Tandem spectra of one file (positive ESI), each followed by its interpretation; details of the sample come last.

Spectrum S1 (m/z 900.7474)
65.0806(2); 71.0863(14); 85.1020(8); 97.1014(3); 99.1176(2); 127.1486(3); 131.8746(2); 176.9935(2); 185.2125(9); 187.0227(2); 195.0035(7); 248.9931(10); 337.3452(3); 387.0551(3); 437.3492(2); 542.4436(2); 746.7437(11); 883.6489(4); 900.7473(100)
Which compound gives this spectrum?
Best ion formula, uncertain: C50H103NNaO10+. This ion alone may not settle the call. Observed at 30.6 min.

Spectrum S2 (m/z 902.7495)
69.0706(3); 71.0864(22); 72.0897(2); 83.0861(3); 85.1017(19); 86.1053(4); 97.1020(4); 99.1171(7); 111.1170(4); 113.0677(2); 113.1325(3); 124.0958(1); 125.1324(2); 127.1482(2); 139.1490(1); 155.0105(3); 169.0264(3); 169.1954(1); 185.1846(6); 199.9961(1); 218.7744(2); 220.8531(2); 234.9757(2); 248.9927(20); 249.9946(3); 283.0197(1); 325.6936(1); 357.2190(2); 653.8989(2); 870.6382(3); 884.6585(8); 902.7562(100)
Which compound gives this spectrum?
By mass alone: 169.1954 C12H25+, 139.1490 C10H19+, 113.1325 C8H17+, 111.1170 C8H15+, 99.1171 C7H15+, 97.1020 C7H13+, 85.1017 C6H13+, 83.0861 C6H11+, 69.0706 C5H9+. Observed at 30.6 min.

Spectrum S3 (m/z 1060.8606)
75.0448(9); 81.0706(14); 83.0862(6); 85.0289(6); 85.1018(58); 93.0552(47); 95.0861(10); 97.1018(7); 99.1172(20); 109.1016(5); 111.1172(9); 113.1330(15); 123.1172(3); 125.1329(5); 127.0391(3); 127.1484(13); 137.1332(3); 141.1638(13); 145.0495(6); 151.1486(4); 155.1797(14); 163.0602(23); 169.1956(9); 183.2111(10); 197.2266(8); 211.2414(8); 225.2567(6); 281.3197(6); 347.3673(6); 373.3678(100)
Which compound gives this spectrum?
Best ion formula, uncertain: C60H118NO13+. Observed at 30.6 min.
Peak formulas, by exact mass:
197.2266 C14H29+
183.2111 C13H27+
169.1956 C12H25+
163.0602 C6H11O5+
155.1797 C11H23+
145.0495 C6H9O4+
141.1638 C10H21+
127.1484 C9H19+
125.1329 C9H17+
113.1330 C8H17+
111.1172 C8H15+
109.1016 C8H13+
99.1172 C7H15+
97.1018 C7H13+
95.0861 C7H11+
93.0552 C3H9O3+
85.1018 C6H13+
85.0289 C4H5O2+
83.0862 C6H11+
81.0706 C6H9+
75.0448 C3H7O2+

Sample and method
Organism or sample type: Halapricum desulfurican
Instrument: Q Exactive
Material: archaeal cells, intact polar lipids
Strain: HSR12-1
Data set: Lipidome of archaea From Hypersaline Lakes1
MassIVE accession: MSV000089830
